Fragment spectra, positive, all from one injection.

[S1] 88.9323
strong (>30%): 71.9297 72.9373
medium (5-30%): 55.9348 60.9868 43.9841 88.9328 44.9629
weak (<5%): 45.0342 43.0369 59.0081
Reads as inorganic or metal-containing ion. Confidence 0.80.

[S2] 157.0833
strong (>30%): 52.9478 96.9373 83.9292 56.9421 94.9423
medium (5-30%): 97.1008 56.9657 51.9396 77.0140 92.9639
Reads as inorganic or metal-containing ion. Confidence 0.80.

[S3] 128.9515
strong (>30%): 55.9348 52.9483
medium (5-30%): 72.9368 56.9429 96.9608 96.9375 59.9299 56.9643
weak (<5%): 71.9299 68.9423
Reads as inorganic or metal-containing ion. Confidence 0.80.

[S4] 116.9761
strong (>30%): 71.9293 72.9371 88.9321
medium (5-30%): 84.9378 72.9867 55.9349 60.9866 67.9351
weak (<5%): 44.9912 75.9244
Reads as inorganic or metal-containing ion. Confidence 0.80.

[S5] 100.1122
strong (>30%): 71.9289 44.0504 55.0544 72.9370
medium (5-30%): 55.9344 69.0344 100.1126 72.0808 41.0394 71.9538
C6H14N+; most likely C6H13N as [M+H]+. No structure assigned.

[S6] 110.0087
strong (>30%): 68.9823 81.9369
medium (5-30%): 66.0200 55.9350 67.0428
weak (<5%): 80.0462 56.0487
Reads as inorganic or metal-containing ion. Confidence 0.80.

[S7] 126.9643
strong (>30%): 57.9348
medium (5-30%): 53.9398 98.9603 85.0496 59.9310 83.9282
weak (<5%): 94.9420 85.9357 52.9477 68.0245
Reads as inorganic or metal-containing ion. Confidence 0.80.

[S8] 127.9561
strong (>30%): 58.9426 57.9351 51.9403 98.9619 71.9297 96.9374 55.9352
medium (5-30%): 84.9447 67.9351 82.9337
Reads as inorganic or metal-containing ion. Confidence 0.80.

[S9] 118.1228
strong (>30%): 59.0732 58.0655 [C3H8N+] 44.0500 [C2H6N+] 72.0808 [C4H10N+]
medium (5-30%): 45.0339 [C2H5O+] 100.1117 [C6H14N+] 118.1223 [C6H16NO+ (precursor)] 74.0966 [C4H12N+] 72.9353 46.0656 [C2H8N+]
[M+H]+ of C6H15NO, probably N,N-Diethylethanolamine, CCN(CC)CCO. Likely class: Organonitrogen compounds. Confidence 0.80.
Chance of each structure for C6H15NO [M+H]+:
- N,N-Diethylethanolamine, CCN(CC)CCO (80%)
- other (20%)

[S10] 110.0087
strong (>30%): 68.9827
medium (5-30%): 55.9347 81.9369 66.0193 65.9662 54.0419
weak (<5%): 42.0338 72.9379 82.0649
Reads as inorganic or metal-containing ion. Confidence 0.80.

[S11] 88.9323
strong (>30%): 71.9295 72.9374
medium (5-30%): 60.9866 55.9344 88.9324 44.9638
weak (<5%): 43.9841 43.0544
Reads as inorganic or metal-containing ion. Confidence 0.80.

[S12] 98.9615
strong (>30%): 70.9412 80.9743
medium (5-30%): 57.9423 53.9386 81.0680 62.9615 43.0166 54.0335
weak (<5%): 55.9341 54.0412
Reads as inorganic or metal-containing ion. Confidence 0.80.

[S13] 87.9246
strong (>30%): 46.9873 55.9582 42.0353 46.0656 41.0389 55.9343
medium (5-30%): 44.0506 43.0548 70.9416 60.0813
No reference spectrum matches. No formula scored well.

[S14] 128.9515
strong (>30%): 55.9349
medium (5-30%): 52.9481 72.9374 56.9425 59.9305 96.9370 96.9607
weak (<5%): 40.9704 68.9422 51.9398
Reads as inorganic or metal-containing ion. Confidence 0.80.

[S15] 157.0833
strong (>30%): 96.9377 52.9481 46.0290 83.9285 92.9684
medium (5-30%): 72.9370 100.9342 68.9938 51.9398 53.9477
Reads as inorganic or metal-containing ion. Confidence 0.80.

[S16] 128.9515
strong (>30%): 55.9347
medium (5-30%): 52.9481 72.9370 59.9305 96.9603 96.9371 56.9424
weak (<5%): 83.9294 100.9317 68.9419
Reads as inorganic or metal-containing ion. Confidence 0.80.

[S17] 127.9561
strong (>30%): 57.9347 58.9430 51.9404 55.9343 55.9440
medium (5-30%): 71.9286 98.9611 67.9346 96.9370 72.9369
Reads as inorganic or metal-containing ion. Confidence 0.80.

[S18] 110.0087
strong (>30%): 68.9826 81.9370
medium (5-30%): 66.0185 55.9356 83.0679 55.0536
Reads as inorganic or metal-containing ion. Confidence 0.80.

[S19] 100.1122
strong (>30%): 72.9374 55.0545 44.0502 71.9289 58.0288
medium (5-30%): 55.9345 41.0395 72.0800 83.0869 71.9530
C6H14N+; most likely C6H13N as [M+H]+. No structure assigned.

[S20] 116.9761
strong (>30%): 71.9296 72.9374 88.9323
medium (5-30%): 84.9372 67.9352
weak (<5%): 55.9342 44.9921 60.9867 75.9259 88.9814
Reads as inorganic or metal-containing ion. Confidence 0.80.

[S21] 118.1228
strong (>30%): 59.0735 58.0657 [C3H8N+] 44.0503 [C2H6N+] 72.0813 [C4H10N+]
medium (5-30%): 100.1121 [C6H14N+] 45.0343 [C2H5O+] 118.1218 [C6H16NO+ (precursor)] 74.0967 [C4H12N+] 72.9377
weak (<5%): 71.9292
[M+H]+ of C6H15NO, probably N,N-Diethylethanolamine, CCN(CC)CCO. Likely class: Organonitrogen compounds. Confidence 0.80.
Chance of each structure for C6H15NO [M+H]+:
- N,N-Diethylethanolamine, CCN(CC)CCO (80%)
- other (20%)

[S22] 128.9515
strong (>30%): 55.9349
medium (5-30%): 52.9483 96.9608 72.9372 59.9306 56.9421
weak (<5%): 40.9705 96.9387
Reads as inorganic or metal-containing ion. Confidence 0.80.

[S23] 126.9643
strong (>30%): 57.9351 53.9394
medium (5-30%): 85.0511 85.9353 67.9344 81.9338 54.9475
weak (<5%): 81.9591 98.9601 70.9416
Reads as inorganic or metal-containing ion. Confidence 0.80.

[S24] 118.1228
strong (>30%): 59.0735 58.0656 [C3H8N+] 44.0502 [C2H6N+]
medium (5-30%): 72.0815 [C4H10N+] 100.1121 [C6H14N+] 74.0970 [C4H12N+] 45.0343 [C2H5O+] 118.1228 [C6H16NO+ (precursor)] 72.9376
weak (<5%): 71.9300
[M+H]+ of C6H15NO, probably N,N-Diethylethanolamine, CCN(CC)CCO. Likely class: Organonitrogen compounds. Confidence 0.80.
Chance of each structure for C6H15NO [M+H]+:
- N,N-Diethylethanolamine, CCN(CC)CCO (80%)
- other (20%)

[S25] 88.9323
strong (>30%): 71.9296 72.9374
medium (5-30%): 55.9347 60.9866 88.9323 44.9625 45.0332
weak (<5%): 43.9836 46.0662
Reads as inorganic or metal-containing ion. Confidence 0.80.

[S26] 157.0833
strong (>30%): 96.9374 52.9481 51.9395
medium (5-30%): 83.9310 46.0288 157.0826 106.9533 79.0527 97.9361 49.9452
Reads as inorganic or metal-containing ion. Confidence 0.80.

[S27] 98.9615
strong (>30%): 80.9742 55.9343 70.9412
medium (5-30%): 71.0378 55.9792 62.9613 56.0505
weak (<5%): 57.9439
Reads as inorganic or metal-containing ion. Confidence 0.80.

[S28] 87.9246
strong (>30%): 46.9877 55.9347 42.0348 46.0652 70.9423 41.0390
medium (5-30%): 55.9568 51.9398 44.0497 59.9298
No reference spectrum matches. No formula scored well. Neutral losses: CO to 59.9298.

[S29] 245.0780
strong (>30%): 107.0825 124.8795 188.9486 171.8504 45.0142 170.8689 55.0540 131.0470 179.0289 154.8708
Best ion formula, uncertain: C12H14NaO4+. Some main peaks are unassigned, so the spectrum may be mixed.

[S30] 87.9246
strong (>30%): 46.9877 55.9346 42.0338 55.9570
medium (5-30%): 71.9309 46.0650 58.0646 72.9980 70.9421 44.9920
Reads as inorganic or metal-containing ion. Confidence 0.80.

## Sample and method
Species: Homo sapiens
Mass spectrometer: 6545 Q-TOF LC/MS
Title: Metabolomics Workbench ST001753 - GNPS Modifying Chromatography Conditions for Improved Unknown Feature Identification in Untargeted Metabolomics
